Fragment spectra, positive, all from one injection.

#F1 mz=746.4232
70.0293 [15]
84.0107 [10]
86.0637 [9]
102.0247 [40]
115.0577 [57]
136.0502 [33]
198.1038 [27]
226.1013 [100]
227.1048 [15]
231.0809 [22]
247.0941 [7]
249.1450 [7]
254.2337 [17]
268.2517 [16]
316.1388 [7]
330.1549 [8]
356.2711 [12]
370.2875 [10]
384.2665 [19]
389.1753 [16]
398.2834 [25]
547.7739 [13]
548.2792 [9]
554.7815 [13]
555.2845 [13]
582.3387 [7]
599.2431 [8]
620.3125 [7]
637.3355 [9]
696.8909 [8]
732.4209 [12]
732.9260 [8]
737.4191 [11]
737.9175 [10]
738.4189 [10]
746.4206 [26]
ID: Low-mass fragments fit 136.0502 C6H6N3O+, 70.0293 C3H4NO+. No formula scored well. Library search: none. Eluted at 4.9 min.

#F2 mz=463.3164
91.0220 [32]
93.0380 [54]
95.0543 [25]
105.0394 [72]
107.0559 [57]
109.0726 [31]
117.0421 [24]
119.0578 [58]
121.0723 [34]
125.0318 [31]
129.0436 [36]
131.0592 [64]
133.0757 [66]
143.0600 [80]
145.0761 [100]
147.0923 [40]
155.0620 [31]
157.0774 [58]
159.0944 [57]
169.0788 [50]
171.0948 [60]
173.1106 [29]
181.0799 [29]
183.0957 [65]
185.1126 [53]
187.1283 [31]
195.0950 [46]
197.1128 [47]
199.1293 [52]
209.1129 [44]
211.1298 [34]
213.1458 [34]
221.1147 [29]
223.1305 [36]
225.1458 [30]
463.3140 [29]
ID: Low-mass fragments fit 145.0761 C9H9N2+, 143.0600 C9H7N2+, 133.0757 C8H9N2+. No formula scored well. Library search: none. Eluted at 4.9 min.

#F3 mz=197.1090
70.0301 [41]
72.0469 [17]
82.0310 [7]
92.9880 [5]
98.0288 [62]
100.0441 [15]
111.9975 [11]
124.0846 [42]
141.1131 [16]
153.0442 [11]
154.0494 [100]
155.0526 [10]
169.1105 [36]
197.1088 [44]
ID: No formula scored well. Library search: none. Eluted at 4.9 min.

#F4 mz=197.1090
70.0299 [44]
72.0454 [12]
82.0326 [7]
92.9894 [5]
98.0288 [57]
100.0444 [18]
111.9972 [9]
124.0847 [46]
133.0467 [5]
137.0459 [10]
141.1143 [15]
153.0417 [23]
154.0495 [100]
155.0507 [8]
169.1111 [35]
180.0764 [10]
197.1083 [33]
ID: No formula scored well. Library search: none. Eluted at 5.0 min.

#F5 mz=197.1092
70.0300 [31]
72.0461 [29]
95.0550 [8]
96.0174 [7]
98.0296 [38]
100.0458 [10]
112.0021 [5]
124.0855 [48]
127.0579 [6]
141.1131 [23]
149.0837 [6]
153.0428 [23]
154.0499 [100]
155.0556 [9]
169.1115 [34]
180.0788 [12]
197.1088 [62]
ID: No formula scored well. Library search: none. Eluted at 5.0 min.

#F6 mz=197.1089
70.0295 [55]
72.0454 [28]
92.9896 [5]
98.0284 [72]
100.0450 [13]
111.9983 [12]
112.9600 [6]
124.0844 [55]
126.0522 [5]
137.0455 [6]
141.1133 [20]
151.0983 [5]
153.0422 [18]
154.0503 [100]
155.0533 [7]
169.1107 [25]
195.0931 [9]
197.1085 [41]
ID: No formula scored well. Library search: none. Eluted at 5.0 min.

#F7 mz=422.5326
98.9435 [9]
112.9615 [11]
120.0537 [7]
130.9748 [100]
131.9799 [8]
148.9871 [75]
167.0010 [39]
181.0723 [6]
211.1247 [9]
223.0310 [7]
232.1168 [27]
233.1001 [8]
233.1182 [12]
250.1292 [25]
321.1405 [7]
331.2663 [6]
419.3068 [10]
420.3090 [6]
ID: Reads as inorganic or metal-containing ion. Eluted at 5.1 min.

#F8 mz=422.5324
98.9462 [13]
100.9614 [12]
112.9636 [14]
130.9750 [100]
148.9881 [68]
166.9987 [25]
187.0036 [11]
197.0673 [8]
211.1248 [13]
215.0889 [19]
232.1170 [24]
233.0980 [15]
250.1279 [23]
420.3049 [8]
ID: Reads as inorganic or metal-containing ion. Eluted at 5.1 min.

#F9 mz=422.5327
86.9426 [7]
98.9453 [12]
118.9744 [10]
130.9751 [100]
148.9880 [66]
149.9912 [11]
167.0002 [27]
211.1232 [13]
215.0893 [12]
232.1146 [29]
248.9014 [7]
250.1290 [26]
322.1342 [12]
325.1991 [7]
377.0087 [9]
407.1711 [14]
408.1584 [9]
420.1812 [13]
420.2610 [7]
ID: Reads as inorganic or metal-containing ion. A better scan would help confirm this. Eluted at 5.2 min.

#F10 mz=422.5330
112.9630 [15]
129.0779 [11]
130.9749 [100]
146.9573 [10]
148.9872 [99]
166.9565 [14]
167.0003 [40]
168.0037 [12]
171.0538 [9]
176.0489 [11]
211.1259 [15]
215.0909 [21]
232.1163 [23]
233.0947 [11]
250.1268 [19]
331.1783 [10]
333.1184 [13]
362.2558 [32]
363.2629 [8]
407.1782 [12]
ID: Reads as inorganic or metal-containing ion. A better scan would help confirm this. Eluted at 5.3 min.

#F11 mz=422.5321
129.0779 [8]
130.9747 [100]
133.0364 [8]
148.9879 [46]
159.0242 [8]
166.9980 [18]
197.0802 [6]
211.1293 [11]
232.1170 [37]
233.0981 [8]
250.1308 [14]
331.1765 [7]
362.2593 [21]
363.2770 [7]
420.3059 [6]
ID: Reads as inorganic or metal-containing ion. A better scan would help confirm this. Eluted at 5.3 min.

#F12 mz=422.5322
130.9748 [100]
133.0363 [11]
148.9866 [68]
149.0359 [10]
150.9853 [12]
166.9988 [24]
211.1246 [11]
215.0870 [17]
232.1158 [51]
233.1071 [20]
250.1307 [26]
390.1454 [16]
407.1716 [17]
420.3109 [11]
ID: Reads as inorganic or metal-containing ion. A better scan would help confirm this. Eluted at 5.3 min.

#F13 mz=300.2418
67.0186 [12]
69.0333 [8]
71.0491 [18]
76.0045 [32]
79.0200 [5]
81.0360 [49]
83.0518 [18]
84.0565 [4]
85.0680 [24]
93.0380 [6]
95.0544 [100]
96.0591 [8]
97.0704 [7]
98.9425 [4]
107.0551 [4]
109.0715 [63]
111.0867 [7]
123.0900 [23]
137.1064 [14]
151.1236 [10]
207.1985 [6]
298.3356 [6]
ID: Low-mass fragments fit 71.0491 C4H7O+, 69.0333 C4H5O+. No formula scored well. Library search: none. Eluted at 5.3 min.

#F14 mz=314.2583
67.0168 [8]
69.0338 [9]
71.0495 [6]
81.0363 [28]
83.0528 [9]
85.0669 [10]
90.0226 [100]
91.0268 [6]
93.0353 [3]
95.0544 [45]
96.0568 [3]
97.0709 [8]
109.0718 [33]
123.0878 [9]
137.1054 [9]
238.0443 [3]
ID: Low-mass fragments fit 71.0495 C4H7O+, 69.0338 C4H5O+. No formula scored well. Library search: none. Eluted at 5.5 min.

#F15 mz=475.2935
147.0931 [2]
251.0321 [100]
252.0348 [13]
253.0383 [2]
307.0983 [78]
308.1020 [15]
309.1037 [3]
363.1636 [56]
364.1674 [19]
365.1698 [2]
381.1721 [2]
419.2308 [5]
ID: Best ion formula, uncertain: C26H35N8O+. This ion alone may not settle the call. Much of the strong signal is not assigned to this ion. Eluted at 5.7 min.

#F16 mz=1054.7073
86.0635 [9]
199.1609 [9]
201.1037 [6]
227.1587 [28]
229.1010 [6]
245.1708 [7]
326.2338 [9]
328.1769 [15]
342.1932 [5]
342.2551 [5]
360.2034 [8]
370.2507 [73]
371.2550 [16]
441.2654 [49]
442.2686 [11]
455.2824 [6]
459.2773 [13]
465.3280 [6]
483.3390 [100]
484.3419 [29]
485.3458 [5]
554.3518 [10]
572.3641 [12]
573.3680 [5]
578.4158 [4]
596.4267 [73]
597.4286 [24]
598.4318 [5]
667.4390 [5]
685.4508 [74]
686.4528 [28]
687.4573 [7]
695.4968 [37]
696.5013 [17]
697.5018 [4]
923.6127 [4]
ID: No formula scored well. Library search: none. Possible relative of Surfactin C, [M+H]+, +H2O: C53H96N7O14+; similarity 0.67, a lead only. Eluted at 5.8 min.

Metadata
Organism or sample type: Bacillus sp.
Instrument: impact HD
Preparation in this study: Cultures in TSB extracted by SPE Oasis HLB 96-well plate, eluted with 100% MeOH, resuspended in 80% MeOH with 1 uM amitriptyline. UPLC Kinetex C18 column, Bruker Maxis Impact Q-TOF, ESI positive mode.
Material: culture extract of skin isolate
Setting: human skin isolate
Extract: SPE HLB, 100% MeOH elution
Medium: TSB
Project: Human Skin Microbiome Isolates
MassIVE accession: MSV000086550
